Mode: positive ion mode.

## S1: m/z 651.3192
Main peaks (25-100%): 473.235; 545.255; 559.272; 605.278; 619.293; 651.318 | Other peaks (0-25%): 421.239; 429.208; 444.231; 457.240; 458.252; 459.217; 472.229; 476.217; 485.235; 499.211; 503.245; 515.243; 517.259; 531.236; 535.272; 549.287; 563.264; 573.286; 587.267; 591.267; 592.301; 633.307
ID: C38H43N4O6+; most likely C38H42N4O6 as [M+H]+. No structure assigned. Likely class: Tetrapyrroles and derivatives. tR 15.3 min.
Peak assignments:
  651.318: C38H43N4O6+ precursor
  633.307: C38H41N4O5+
  619.293: C37H39N4O5+
  605.278: C36H37N4O5+
  587.267: C36H35N4O4+
  573.286: C36H37N4O3+
  563.264: C34H35N4O4+
  559.272: C35H35N4O3+
  549.287: C34H37N4O3+
  545.255: C34H33N4O3+
  535.272: C33H35N4O3+
  531.236: C30H33N3O6+•
  499.211: C31H31O6+
  476.217: C27H30N3O5+
  472.229: C33H30NO2+

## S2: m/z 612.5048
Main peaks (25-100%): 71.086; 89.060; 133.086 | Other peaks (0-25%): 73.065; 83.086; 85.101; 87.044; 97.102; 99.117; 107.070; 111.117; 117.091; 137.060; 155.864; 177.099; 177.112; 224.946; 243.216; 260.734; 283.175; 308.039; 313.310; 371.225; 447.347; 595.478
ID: Tentatively CCCCCCCCCCCCCCCCOCCOCCOCCOCCOCCOCCOCCOCCO or a related isomer (C32H66O9, [M+NH4]+). Likely class: Organooxygen compounds. tR 15.1 min.
Peak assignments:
  595.478: C32H67O9+
  97.102: C7H13+
  85.101: C6H13+
  73.065: C4H9O+
  71.086: C5H11+
Chance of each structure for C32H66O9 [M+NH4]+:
  CCCCCCCCCCCCCCCCOCCOCCOCCOCCOCCOCCOCCOCCO, p=53%
  not listed, p=47%

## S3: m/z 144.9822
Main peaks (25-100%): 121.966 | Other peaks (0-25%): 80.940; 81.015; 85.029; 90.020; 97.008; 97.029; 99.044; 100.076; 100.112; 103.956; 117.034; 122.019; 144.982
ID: Reads as inorganic or metal-containing ion. tR 15.5 min.

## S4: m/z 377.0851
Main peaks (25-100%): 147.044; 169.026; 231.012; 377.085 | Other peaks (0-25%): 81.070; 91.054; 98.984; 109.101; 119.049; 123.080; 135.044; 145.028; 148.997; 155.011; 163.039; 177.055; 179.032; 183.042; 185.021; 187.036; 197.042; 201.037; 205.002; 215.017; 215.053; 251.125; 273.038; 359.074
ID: Tentatively Chlorogenic Acid, O=C(C=Cc1ccc(O)c(O)c1)OC1CC(O)(C(=O)O)CC(O)C1O (C16H18O9, [M+Na]+). Likely class: Organooxygen compounds. tR 15.6 min.
Peak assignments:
  377.085: C16H18NaO9+ precursor
  359.074: C16H16NaO8+
  231.012: C6H8NaO8+
  215.053: C7H12NaO6+
  215.017: C6H8NaO7+
  185.021: C9H6NaO3+
  183.042: C10H8NaO2+
  169.026: C9H6NaO2+
  163.039: C9H7O3+
  147.044: C9H7O2+
  119.049: C8H7O+
  91.054: C7H7+
Chance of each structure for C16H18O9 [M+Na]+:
  Chlorogenic Acid, O=C(C=Cc1ccc(O)c(O)c1)OC1CC(O)(C(=O)O)CC(O)C1O, p=59%
  Cryptochlorogenic acid, O=C(C=Cc1ccc(O)c(O)c1)OC1C(O)CC(O)(C(=O)O)CC1O, p=9%
  1-Caffeoylquinic acid, O=C(C=Cc1ccc(O)c(O)c1)OC1(C(=O)O)CC(O)C(O)C(O)C1, p=3%
  not listed, p=29%

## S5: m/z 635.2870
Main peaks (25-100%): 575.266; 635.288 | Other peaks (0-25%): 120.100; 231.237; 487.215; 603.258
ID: Tentative composition C37H39N4O6+. Likely class: Tetrapyrroles and derivatives. tR 15.2 min.
Peak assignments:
  635.288: C37H39N4O6+ precursor
  603.258: C36H35N4O5+
  575.266: C35H35N4O4+
Chance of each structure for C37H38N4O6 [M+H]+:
  C=Cc1c(C)c2cc3[nH]c(cc4nc(c(CC(=O)OC)c5nc(cc1[nH]2)C(C)=C5C(=O)OC)C(CCC(=O)OC)=C4C)c(C)c3C=C, p=37%
  not listed, p=63%

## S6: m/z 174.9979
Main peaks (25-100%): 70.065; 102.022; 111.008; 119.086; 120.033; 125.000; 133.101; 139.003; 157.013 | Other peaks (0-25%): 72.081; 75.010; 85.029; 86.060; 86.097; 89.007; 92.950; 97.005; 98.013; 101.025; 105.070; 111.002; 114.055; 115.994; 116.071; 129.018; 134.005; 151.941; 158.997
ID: Unassigned. tR 15.5 min.

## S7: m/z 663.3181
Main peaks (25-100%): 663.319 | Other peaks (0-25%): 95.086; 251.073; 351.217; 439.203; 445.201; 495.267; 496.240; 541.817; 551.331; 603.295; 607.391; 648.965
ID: Tentative composition C39H43N4O6+. tR 14.9 min.
Peak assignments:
  663.319: C39H43N4O6+ precursor
  603.295: C37H39N4O4+
  439.203: C28H27N2O3+
  351.217: C20H31O5+
  95.086: C7H11+

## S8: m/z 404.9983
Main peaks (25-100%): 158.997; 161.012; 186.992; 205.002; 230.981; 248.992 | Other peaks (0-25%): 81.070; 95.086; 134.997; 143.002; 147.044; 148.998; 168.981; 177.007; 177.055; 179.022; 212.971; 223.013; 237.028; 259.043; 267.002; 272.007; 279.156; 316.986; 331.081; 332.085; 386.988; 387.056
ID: Formula candidates: C15H11NaO10P+ (score 0.51, explains 81%). If right, neutral C15H11O10P, [M+Na]+. Under C15H11NaO10P+: peaks explained: 386.988 C15H9NaO9P+, 248.992 C9H7NaO5P+, 230.981 C9H5NaO4P+, 205.002 C8H7NaO3P+, 177.055 C10H9O3+, 147.044 C9H7O2+. tR 15.6 min.

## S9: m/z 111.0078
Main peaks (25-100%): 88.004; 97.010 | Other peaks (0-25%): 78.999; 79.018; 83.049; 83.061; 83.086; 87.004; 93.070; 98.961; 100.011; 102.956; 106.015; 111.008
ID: Tentative composition C5H3O3+. Possibly formed in the source. Much of the strong signal is not assigned to this ion. tR 15.6 min.

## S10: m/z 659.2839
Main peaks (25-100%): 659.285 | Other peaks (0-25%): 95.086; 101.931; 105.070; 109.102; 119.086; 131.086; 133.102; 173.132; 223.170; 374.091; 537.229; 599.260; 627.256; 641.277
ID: Tentative composition C37H40N4NaO6+. Likely class: Tetrapyrroles and derivatives. This ion alone may not settle the call. tR 15.0 min.
Peak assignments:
  659.285: C37H40N4NaO6+ precursor
  641.277: C37H38N4NaO5+
  627.256: C36H36N4NaO5+
  223.170: C14H23O2+
  173.132: C13H17+
  133.102: C10H13+
  131.086: C10H11+
  119.086: C9H11+
  109.102: C8H13+
  105.070: C8H9+
  95.086: C7H11+

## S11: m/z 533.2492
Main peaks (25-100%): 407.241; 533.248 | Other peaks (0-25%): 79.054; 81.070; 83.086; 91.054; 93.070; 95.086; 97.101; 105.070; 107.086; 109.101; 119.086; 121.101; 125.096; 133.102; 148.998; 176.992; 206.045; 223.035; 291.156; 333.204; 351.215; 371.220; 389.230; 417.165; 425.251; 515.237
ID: Formula candidates: C27H37N2O9+ (score 0.69, explains 93%). If right, neutral C27H36N2O9, [M+H]+. Under C27H37N2O9+: fragment formulas: 515.237 C27H35N2O8+, 351.215 C20H31O5+, 81.070 C6H9+. tR 15.6 min.

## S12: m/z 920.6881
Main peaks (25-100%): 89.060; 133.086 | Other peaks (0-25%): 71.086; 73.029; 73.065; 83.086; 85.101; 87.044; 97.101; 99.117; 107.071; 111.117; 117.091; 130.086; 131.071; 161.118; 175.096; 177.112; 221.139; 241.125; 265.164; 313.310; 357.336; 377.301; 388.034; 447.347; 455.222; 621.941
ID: Tentatively CCCCCCCCCCCCCCCCOCCOCCOCCOCCOCCOCCOCCOCCOCCOCCOCCOCCOCCOCCOCCO or a related isomer (C46H94O16, [M+NH4]+). Likely class: Organooxygen compounds. tR 15.0 min.
Peak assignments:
  447.347: C28H47O4+
  177.112: C8H17O4+
  133.086: C6H13O3+
  117.091: C6H13O2+
  107.071: C4H11O3+
  97.101: C7H13+
  89.060: C4H9O2+
  87.044: C4H7O2+
  85.101: C6H13+
  83.086: C6H11+
  73.065: C4H9O+
  71.086: C5H11+
Chance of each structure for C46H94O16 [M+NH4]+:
  CCCCCCCCCCCCCCCCOCCOCCOCCOCCOCCOCCOCCOCCOCCOCCOCCOCCOCCOCCOCCO, p=37%
  not listed, p=63%

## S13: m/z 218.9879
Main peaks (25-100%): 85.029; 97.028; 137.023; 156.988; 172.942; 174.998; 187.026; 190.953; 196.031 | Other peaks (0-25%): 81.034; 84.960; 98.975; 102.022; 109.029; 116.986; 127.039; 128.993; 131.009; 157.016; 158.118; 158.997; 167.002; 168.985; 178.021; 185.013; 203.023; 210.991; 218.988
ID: Reads as inorganic or metal-containing ion. This scan alone may not settle the call. tR 15.5 min.

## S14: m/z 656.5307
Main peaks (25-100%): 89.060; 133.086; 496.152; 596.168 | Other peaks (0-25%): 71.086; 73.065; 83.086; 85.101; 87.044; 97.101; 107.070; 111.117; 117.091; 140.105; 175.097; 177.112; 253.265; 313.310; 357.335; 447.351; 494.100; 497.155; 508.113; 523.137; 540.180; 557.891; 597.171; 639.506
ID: Tentatively CCCCCCCCCCCCCCCCOCCOCCOCCOCCOCCOCCOCCOCCOCCO or a related isomer (C34H70O10, [M+NH4]+). Likely class: Organooxygen compounds. tR 15.1 min.
Peak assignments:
  639.506: C34H71O10+
  313.310: C20H41O2+
  97.101: C7H13+
  87.044: C4H7O2+
  85.101: C6H13+
  83.086: C6H11+
  71.086: C5H11+
Chance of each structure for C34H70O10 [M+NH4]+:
  CCCCCCCCCCCCCCCCOCCOCCOCCOCCOCCOCCOCCOCCOCCO, p=40%
  not listed, p=60%

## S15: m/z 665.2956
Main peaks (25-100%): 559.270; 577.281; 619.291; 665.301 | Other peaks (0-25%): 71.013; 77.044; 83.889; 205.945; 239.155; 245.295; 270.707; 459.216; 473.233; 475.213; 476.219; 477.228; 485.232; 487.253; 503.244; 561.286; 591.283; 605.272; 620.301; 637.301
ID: Neutral losses: CO to 637.301, CH2O2 to 619.291. Formula candidates: C37H45O11+ (score 0.80, explains 84%); C29H49N2O13S+ (score 0.11, explains 92%). If right, neutral C37H44O11, [M+H]+. Under C37H45O11+: assigned ions: 637.301 C36H45O10+, 619.291 C36H43O9+, 577.281 C34H41O8+, 561.286 C34H41O7+, 559.270 C34H39O7+, 503.244 C31H35O6+, 485.232 C31H33O5+, 477.228 C29H33O6+, 475.213 C29H31O6+, 473.233 C30H33O5+, 459.216 C29H31O5+, 71.013 C3H3O2+. tR 15.2 min.

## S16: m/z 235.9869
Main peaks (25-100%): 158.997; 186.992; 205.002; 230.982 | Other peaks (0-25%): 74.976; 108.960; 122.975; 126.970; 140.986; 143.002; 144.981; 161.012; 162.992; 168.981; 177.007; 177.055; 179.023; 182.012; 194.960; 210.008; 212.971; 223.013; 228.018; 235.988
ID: Reads as metal adduct ion. tR 15.6 min.

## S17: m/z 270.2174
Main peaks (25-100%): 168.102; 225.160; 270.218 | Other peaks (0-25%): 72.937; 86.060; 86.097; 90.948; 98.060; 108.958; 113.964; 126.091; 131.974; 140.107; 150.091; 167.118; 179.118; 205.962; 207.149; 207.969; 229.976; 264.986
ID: C14H28N3O2+; most likely C14H27N3O2 as [M+H]+. No structure assigned. tR 15.5 min.
Peak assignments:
  270.218: C14H28N3O2+ precursor
  225.160: C12H21N2O2+
  207.149: C12H19N2O+
  168.102: C9H14NO2+
  167.118: C9H15N2O+
  140.107: C8H14NO+
  126.091: C7H12NO+
  98.060: C5H8NO+

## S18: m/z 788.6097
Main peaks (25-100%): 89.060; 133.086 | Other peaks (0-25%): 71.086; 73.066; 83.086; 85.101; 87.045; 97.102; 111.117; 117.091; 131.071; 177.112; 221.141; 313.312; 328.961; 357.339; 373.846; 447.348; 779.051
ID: Tentatively CCCCCCCCCCCCCCCCOCCOCCOCCOCCOCCOCCOCCOCCOCCOCCOCCOCCO or a related isomer (C40H82O13, [M+NH4]+). Likely class: Organooxygen compounds. tR 15.1 min.
Peak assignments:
  177.112: C8H17O4+
  133.086: C6H13O3+
  117.091: C6H13O2+
  97.102: C7H13+
  89.060: C4H9O2+
  87.045: C4H7O2+
  85.101: C6H13+
  83.086: C6H11+
  73.066: C4H9O+
  71.086: C5H11+
Chance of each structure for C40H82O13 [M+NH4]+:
  CCCCCCCCCCCCCCCCOCCOCCOCCOCCOCCOCCOCCOCCOCCOCCOCCOCCO, p=38%
  CCCCCCCCC(CCCCCC)COCCOCCOCCOCCOCCOCCOCCOCCOCCOCCOCCOCCO, p=5%
  CCCCCCCCCCCCC(CC)COCCOCCOCCOCCOCCOCCOCCOCCOCCOCCOCCOCCO, p=4%
  not listed, p=53%

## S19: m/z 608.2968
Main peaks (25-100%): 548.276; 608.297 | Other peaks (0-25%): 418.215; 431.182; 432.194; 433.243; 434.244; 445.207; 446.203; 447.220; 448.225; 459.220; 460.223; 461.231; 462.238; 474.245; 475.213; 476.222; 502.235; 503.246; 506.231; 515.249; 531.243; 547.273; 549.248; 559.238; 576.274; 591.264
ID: Neutral losses: C2H4O2 to 548.276, C6H10O4 to 462.238. tR 15.2 min.

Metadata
Source given for the study: Solanum lycopersicum
Mass spectrometer: Q Exactive
Preparation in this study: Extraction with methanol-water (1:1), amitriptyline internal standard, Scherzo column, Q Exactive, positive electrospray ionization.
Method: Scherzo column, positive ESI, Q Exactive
Material: soil
Extract: methanol-water (1:1)
Data set: Tomato Endophyte Positive Mode
Tags: Tomato, Endophyte
Repository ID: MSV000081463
